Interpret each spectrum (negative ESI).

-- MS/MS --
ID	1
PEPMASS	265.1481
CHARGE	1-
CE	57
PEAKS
	63.0541(10%)
	79.9565(19%)
	83.9512(8%)
	96.9591(100%) [HO4S-]
	108.0005(7%)
	190.2121(8%)
	198.0410(8%)
	265.1485(79%) [C12H25O4S- precursor]
Annotation: C12H25O4S-; most likely C12H26O4S as [M-H]-. No structure assigned. Confidence 0.85. Retention 0.4 min.
Possible structures for C12H26O4S [M-H]- (probability): Dodecyl sulfate, CCCCCCCCCCCCOS(=O)(=O)O (0.30); 7-methylundecyl hydrogen sulfate, CCCCC(C)CCCCCCOS(=O)(=O)O (0.06); 5-methylundecyl hydrogen sulfate, CCCCCCC(C)CCCCOS(=O)(=O)O (0.05); 10-methylundecyl hydrogen sulfate, CC(C)CCCCCCCCCOS(=O)(=O)O (0.04); 4-methylundecyl hydrogen sulfate, CCCCCCCC(C)CCCOS(=O)(=O)O (0.04); other (0.51)

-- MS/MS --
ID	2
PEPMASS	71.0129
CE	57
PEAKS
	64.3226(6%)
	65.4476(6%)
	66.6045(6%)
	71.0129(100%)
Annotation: The ion is C3H3O2-. Possibly formed in the source. Retention 0.5 min.

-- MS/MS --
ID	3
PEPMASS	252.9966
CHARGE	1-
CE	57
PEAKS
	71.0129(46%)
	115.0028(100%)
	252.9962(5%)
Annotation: Not annotated. Retention 0.6 min.

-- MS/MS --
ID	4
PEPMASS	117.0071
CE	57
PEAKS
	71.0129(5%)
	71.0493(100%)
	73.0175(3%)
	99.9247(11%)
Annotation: Tentative composition C4H2N2NaO-. Another ion of the same compound would help confirm this. Some main peaks are unassigned, so the spectrum may be mixed. The spectrum may be mixed. Retention 0.6 min.

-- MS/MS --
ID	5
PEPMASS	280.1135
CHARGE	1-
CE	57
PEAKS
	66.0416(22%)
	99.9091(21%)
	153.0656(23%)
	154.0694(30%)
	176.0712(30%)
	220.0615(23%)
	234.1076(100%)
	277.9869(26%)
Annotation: Tentative composition C12H15N4O4-. What was isolated is the M+1 isotope of that ion. Retention 2.2 min.

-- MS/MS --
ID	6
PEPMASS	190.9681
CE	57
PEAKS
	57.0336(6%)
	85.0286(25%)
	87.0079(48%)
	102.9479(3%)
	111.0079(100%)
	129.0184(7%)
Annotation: No annotation. The spectrum may be mixed. Retention 3.1 min.

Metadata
MS platform: Thermo Q Exactive HF hybrid Orbitrap
Preparation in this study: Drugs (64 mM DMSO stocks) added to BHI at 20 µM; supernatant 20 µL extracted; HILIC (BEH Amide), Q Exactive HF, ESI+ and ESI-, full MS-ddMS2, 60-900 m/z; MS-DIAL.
Medium: Brain Heart Infusion
Dose: 20 µM
Treatment: Chlorpheniraminemaleate
Run type: medium control
Material: bacterial growth medium
Study: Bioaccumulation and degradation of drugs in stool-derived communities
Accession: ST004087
